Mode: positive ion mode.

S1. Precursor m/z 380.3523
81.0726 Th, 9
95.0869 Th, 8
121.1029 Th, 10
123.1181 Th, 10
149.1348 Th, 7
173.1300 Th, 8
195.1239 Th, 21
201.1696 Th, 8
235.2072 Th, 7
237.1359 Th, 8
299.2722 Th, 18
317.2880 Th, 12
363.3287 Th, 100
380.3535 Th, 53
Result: Best ion formula, uncertain: C24H46NO2+. Retention 348 s.

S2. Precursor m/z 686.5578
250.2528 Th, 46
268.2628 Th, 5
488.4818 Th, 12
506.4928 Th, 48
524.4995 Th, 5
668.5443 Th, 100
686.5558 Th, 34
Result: A weak lead: HexCer 33:1;O2, C39H75NO8, [M+H]+. Retention 348 s.
Annotated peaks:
m/z 250.2528 C17H32N+
m/z 268.2628 C17H34NO+
m/z 488.4818 C33H62NO+
m/z 506.4928 C33H64NO2+
m/z 668.5443 C39H74NO7+ (H2O lost)
m/z 686.5558 C39H76NO8+ precursor

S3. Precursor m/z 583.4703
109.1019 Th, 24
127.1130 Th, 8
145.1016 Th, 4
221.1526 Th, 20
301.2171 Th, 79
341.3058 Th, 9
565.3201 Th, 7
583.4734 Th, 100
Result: Best ion formula, uncertain: C38H63O4+. Retention 350 s.
Annotated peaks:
m/z 109.1019 C8H13+
m/z 145.1016 C11H13+
m/z 221.1526 C14H21O2+
m/z 301.2171 C20H29O2+
m/z 341.3058 C21H41O3+
m/z 583.4734 C38H63O4+ precursor

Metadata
Sample origin: Mus musculus
Material: liver tissue (pooled)
Treatment: 5% ethanol diet, 10 days
Genotype: Bmal1 knockdown (shBmal1 adenovirus)
Method: positive mode
Title: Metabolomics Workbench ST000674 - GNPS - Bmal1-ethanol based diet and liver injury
